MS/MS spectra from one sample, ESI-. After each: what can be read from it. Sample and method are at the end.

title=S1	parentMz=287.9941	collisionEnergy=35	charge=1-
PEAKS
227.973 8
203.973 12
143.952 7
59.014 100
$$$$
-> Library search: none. Formula candidates: C8H8N3O5P2- 0.15. Low-mass fragments fit 59.014 C2H3O2-. It comes off at 873 s.

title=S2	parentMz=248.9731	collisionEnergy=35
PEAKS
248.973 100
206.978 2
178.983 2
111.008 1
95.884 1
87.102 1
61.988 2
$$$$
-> Reads as inorganic or metal-containing ion. This scan alone may not settle the call. It comes off at 874 s.

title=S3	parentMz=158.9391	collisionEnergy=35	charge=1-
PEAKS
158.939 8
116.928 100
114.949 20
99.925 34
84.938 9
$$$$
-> Reads as inorganic or metal-containing ion. It comes off at 874 s.

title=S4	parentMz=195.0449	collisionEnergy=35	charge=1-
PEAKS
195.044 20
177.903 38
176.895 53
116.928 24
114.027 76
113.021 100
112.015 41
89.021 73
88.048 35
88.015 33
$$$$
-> Best ion formula, uncertain: C5H11N2O4S-. The call may need more than this one scan. Some main peaks are unassigned, so the spectrum may be mixed. It comes off at 874 s.

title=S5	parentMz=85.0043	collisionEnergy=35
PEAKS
85.004 100 <C2HN2O2- (precursor)>
66.079 2
57.993 7 <CNO2- (HCN lost)>
$$$$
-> C2HN2O2-; most likely C2H2N2O2 as [M-H]-. No structure assigned. This scan alone may not settle the call. It comes off at 874 s.
Chance of each structure for C2H2N2O2 [M-H]-: 1-cyano-N-hydroxyformamide, N#CC(=O)NO 13% | something else 87%

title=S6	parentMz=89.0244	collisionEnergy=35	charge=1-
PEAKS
89.024 100 <C3H5O3- (precursor)>
71.972 6
59.014 13 <C2H3O2- (CH2O lost)>
50.944 5
$$$$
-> C3H5O3-; most likely C3H6O3 as [M-H]-. No structure assigned. It comes off at 875 s.
Chance of each structure for C3H6O3 [M-H]-: 3-hydroxypropionic acid, O=C(O)CCO 36% | 3-(hydroxymethyl)oxiran-2-ol, OCC1OC1O 10% | Methoxyacetic acid, COCC(=O)O 9% | something else 45%

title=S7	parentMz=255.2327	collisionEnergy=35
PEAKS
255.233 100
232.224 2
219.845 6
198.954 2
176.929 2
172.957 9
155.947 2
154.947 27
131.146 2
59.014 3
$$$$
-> The ion is C16H31O2-. It comes off at 875 s.

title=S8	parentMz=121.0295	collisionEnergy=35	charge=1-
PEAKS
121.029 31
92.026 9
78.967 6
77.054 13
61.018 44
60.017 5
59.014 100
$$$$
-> C7H5O2-; most likely C7H6O2 as [M-H]-. No structure assigned. It comes off at 875 s.

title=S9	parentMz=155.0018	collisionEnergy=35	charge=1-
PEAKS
59.014 100 <C2H3O2- (CH4O3S lost)>
$$$$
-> Best ion formula, uncertain: C3H7O5S-. The call may need more than this one scan. It comes off at 875 s.
Chance of each structure for C3H8O5S [M-H]-: LLQ, O=S(=O)(O)CC(O)CO 45% | 2,2-dihydroxypropane-1-sulfonic acid, CC(O)(O)CS(=O)(=O)O 3% | something else 52%

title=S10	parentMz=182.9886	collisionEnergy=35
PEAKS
112.985 77 <C2F3O2- (CHF3 lost)>
68.996 100 <CF3- (C2HF3O2 lost)>
$$$$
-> The ion is C3HF6O2-. This scan alone may not settle the call. It comes off at 875 s.

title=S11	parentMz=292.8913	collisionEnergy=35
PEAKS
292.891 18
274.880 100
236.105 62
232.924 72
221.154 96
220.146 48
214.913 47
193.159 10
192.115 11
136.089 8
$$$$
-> Reads as inorganic or metal-containing ion. This scan alone may not settle the call. The spectrum may be mixed. It comes off at 875 s.

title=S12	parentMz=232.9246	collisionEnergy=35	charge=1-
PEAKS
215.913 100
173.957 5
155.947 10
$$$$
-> Reads as inorganic or metal-containing ion. It comes off at 876 s.

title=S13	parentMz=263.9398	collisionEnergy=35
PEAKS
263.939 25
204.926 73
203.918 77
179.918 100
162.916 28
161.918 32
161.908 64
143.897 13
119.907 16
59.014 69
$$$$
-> Reads as inorganic or metal-containing ion. The spectrum may be mixed. It comes off at 876 s.

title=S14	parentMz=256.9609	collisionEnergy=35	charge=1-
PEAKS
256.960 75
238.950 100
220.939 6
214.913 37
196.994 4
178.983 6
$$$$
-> Reads as inorganic or metal-containing ion. It comes off at 877 s.

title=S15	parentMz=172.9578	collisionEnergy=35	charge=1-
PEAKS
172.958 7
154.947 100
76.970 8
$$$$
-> Reads as inorganic or metal-containing ion. This scan alone may not settle the call. It comes off at 877 s.

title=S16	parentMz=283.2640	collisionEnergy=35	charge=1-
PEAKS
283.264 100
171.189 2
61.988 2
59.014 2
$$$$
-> The ion is C18H35O2-. It comes off at 877 s.

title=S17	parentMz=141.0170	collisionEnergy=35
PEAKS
59.014 100 <C2H3O2- (C2H3NaO2 lost)>
$$$$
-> C4H6NaO4-; most likely C4H8O4 as [M+Na-2H]-. No structure assigned. Another ion of the same compound would help confirm this. It comes off at 877 s.

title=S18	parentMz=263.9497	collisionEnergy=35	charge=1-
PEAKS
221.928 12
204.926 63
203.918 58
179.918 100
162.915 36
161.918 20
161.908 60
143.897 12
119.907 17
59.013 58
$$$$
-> Reads as inorganic or metal-containing ion. It comes off at 877 s.

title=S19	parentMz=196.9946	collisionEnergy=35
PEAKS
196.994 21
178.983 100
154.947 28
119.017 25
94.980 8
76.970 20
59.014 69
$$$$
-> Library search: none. Formula candidates: C5H9O4S2- 0.81. If right, neutral C5H10O4S2, [M-H]-. Assuming C5H9O4S2-: fragments: 178.983 C5H7O3S2-, 154.947 C2H3O4S2-, 119.017 C4H7O2S-, 94.980 CH3O3S-, 76.970 CHO2S-, 59.014 C2H3O2-. Mass differences fit H2O to 178.983, C3H6 to 154.947. It comes off at 878 s.

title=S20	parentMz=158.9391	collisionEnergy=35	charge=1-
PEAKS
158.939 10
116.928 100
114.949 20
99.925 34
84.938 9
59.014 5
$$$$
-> Reads as inorganic or metal-containing ion. It comes off at 878 s.

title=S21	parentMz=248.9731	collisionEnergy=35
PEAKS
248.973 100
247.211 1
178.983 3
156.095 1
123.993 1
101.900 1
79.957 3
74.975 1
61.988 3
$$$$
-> Reads as inorganic or metal-containing ion. This scan alone may not settle the call. It comes off at 878 s.

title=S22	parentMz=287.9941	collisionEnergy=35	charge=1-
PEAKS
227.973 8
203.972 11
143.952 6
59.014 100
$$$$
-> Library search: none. Formula candidates: C8H8N3O5P2- 0.15. Low-mass fragments fit 59.014 C2H3O2-. It comes off at 879 s.

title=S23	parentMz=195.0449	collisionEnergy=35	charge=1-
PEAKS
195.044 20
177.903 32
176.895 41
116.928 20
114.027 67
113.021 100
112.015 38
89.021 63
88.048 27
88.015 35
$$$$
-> Best ion formula, uncertain: C5H11N2O4S-. The call may need more than this one scan. Some main peaks are unassigned, so the spectrum may be mixed. It comes off at 879 s.

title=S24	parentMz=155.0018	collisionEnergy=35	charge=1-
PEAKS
59.014 100 <C2H3O2- (CH4O3S lost)>
$$$$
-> Best ion formula, uncertain: C3H7O5S-. The call may need more than this one scan. It comes off at 879 s.
Chance of each structure for C3H8O5S [M-H]-: LLQ, O=S(=O)(O)CC(O)CO 45% | 2,2-dihydroxypropane-1-sulfonic acid, CC(O)(O)CS(=O)(=O)O 3% | something else 52%

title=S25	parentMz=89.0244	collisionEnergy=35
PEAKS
89.024 100 <C3H5O3- (precursor)>
85.954 5
78.937 4
59.014 10 <C2H3O2- (CH2O lost)>
$$$$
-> C3H5O3-; most likely C3H6O3 as [M-H]-. No structure assigned. It comes off at 880 s.
Chance of each structure for C3H6O3 [M-H]-: 3-hydroxypropionic acid, O=C(O)CCO 36% | 3-(hydroxymethyl)oxiran-2-ol, OCC1OC1O 10% | Methoxyacetic acid, COCC(=O)O 8% | something else 46%

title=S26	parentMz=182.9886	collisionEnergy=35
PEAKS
112.985 85 <C2F3O2- (CHF3 lost)>
68.995 100 <CF3- (C2HF3O2 lost)>
$$$$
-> The ion is C3HF6O2-. This scan alone may not settle the call. It comes off at 880 s.

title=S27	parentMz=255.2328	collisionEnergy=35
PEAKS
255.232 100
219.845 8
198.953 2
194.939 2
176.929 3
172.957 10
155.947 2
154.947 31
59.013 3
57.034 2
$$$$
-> The ion is C16H31O2-. It comes off at 880 s.

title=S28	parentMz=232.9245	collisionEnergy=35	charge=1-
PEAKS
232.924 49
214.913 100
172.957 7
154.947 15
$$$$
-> Reads as inorganic or metal-containing ion. It comes off at 880 s.

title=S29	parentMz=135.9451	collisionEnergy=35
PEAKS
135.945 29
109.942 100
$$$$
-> Reads as inorganic or metal-containing ion. It comes off at 880 s.

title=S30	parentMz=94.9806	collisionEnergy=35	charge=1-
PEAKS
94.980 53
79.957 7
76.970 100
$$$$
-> Reads as inorganic or metal-containing ion. It comes off at 881 s.

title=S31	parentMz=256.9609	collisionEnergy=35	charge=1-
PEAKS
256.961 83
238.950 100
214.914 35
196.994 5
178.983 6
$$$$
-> Reads as inorganic or metal-containing ion. It comes off at 881 s.

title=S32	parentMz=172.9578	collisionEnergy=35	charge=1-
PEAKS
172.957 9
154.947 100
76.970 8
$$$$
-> Reads as inorganic or metal-containing ion. It comes off at 882 s.

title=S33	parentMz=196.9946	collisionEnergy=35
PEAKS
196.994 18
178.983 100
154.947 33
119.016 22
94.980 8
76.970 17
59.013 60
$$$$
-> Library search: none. No confident formula. Mass differences fit H2O to 178.983, C3H6 to 154.947. Low-mass fragments fit 59.013 C2H3O2-. It comes off at 882 s.

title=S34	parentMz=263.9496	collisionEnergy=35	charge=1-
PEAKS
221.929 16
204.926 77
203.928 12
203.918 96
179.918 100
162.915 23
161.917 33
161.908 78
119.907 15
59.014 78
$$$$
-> Reads as inorganic or metal-containing ion. It comes off at 882 s.

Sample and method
Source: Homo sapiens
Instrument: Thermo Orbitrap Fusion Lumos Tribrid
Study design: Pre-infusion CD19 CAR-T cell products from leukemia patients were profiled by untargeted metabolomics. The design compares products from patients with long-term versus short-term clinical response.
This injection: method: HILIC negative mode; material: pre-infusion CD19 CAR-T cells; clinical group: leukemia; sample source: CAR-T cells; outcome: Long term responders
Dataset: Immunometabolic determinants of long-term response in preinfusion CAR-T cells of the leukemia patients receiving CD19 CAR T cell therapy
